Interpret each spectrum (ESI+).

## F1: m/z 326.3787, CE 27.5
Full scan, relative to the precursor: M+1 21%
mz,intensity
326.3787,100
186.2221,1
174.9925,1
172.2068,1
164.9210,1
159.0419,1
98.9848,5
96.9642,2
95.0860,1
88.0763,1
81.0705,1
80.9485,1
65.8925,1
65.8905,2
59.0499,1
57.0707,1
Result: Ion formula probably C22H48N+. Retention time: 3.8 min.

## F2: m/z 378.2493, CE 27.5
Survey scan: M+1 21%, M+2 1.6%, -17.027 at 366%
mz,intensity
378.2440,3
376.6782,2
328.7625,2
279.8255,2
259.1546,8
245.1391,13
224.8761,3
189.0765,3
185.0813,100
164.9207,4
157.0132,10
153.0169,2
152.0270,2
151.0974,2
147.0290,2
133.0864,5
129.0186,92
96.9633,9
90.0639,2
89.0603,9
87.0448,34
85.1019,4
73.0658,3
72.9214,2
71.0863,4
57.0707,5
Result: [M+NH4]+ of C18H32O7, probably Tributyl citrate, CCCCOC(=O)CC(O)(CC(=O)OCCCC)C(=O)OCCCC. Class: Carboxylic acids and derivatives. Confidence 0.71. Retention time: 3.8 min.
Peak assignments: m/z 259.1546 C13H23O5+; m/z 245.1391 C12H21O5+; m/z 185.0813 C9H13O4+; m/z 157.0132 C6H5O5+; m/z 133.0864 C6H13O3+; m/z 129.0186 C5H5O4+; m/z 89.0603 C4H9O2+; m/z 87.0448 C4H7O2+; m/z 85.1019 C6H13+; m/z 71.0863 C5H11+; m/z 57.0707 C4H9+
Structure candidates for C18H32O7 [M+NH4]+, most likely first: Tributyl citrate, CCCCOC(=O)CC(O)(CC(=O)OCCCC)C(=O)OCCCC 0.71; tris(2-methylpropyl) 2-hydroxypropane-1,2,3-tricarboxylate, CC(C)COC(=O)CC(O)(CC(=O)OCC(C)C)C(=O)OCC(C)C 0.05; dibutyl 2-(1-butylperoxyethenyl)-2-hydroxybutanedioate, C=C(OOCCCC)C(O)(CC(=O)OCCCC)C(=O)OCCCC 0.03; not listed 0.21

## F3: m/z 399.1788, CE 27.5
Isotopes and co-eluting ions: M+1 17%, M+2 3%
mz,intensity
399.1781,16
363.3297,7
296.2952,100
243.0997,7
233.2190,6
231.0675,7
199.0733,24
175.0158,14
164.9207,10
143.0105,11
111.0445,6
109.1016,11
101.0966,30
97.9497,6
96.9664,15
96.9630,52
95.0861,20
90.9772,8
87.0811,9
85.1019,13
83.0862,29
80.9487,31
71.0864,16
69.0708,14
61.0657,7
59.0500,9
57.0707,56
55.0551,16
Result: Composition C18H32KO7+; not identified further. Another ion of the same compound would help confirm this. Confidence 0.97. Retention time: 3.8 min.
Peak assignments: m/z 399.1781 precursor; m/z 243.0997 C10H20KO4+; m/z 199.0733 C8H16KO3+; m/z 175.0158 C8H8KO2+; m/z 143.0105 C4H8KO3+; m/z 111.0445 C6H7O2+; m/z 109.1016 C8H13+; m/z 101.0966 C6H13O+; m/z 95.0861 C7H11+; m/z 87.0811 C5H11O+; m/z 85.1019 C6H13+; m/z 83.0862 C6H11+; m/z 71.0864 C5H11+; m/z 69.0708 C5H9+; m/z 61.0657 C3H9O+; m/z 59.0500 C3H7O+; m/z 57.0707 C4H9+; m/z 55.0551 C4H7+

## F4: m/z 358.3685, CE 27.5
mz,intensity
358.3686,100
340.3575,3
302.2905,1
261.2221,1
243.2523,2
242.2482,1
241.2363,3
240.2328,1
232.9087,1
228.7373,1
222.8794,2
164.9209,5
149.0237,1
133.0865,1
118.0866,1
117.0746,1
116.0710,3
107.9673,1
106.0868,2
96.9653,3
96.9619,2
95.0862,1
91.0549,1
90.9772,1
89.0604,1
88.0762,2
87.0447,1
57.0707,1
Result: Composition C22H48NO2+; not identified further. This scan alone may not settle the call. The spectrum may be mixed. Retention time: 3.8 min.

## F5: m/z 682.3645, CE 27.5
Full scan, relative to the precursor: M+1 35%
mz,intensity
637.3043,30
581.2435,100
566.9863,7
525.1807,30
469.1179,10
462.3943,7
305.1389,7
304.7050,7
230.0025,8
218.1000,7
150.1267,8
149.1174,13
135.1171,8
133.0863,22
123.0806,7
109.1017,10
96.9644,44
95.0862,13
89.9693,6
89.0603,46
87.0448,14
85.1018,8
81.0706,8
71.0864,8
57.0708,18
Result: Low-mass fragments fit 133.0863 C6H13O3+, 109.1017 C8H13+, 95.0862 C7H11+, 89.0603 C4H9O2+, 87.0448 C4H7O2+, 85.1018 C6H13+, 81.0706 C6H9+, 71.0864 C5H11+, 57.0708 C4H9+. Often a marker: 133.0863 (polyethylene glycol unit), 89.0603 (polyethylene glycol unit); isomers are possible. No formula scored well. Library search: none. Retention time: 3.8 min.

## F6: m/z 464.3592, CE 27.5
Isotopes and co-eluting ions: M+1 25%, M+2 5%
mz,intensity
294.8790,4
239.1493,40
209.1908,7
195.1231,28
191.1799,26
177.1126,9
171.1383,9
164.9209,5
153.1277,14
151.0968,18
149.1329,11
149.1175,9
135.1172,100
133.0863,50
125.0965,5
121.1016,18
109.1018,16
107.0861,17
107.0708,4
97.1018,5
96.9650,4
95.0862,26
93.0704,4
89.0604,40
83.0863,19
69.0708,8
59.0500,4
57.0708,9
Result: Ion formula probably C24H50NO7+. The call may need more than this one scan. Confidence 0.81. Retention time: 3.8 min.
Peak assignments: m/z 239.1493 C10H23O6+; m/z 209.1908 C14H25O+; m/z 195.1231 C8H19O5+; m/z 191.1799 C14H23+; m/z 171.1383 C10H19O2+; m/z 153.1277 C10H17O+; m/z 151.0968 C6H15O4+; m/z 125.0965 C8H13O+; m/z 109.1018 C8H13+; m/z 107.0861 C8H11+; m/z 107.0708 C4H11O3+; m/z 97.1018 C7H13+; m/z 95.0862 C7H11+; m/z 83.0863 C6H11+; m/z 69.0708 C5H9+; m/z 57.0708 C4H9+
Structure candidates for C24H46O7 [M+NH4]+, most likely first: Tetraethylene glycol di(2-ethylhexanoate), CCCCC(CC)C(=O)OCCOCCOCCOCCOC(=O)C(CC)CCCC 0.48; 2-[2-[2-(2-octanoyloxyethoxy)ethoxy]ethoxy]ethyl octanoate, CCCCCCCC(=O)OCCOCCOCCOCCOC(=O)CCCCCCC 0.03; not listed 0.49

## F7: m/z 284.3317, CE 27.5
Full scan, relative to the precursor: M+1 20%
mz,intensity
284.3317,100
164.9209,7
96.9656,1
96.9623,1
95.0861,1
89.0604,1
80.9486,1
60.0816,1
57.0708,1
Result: Ion formula probably C19H42N+. The call may need more than this one scan. Retention time: 3.8 min.

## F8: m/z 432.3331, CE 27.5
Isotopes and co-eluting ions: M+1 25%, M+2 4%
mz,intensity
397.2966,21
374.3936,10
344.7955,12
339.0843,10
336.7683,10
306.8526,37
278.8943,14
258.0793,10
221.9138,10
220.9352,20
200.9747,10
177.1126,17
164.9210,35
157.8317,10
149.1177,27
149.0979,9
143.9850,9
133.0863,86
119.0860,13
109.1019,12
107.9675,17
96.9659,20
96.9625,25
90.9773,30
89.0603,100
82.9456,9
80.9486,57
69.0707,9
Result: Ion formula probably C23H46NO6+. The call may need more than this one scan. Retention time: 3.8 min.

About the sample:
Organism: Homo sapiens
Instrument: Thermo Q Exactive Orbitrap
Sample metadata: clinical group: healthy; extract: hexane phase (neutral lipids); material: adipose tissue; chromatography: Reversed phase; Thermo Accucore C18 (150 x 2.1mm,2.6um); extraction phase: HEX; sample source: Gluteal WAT
Study: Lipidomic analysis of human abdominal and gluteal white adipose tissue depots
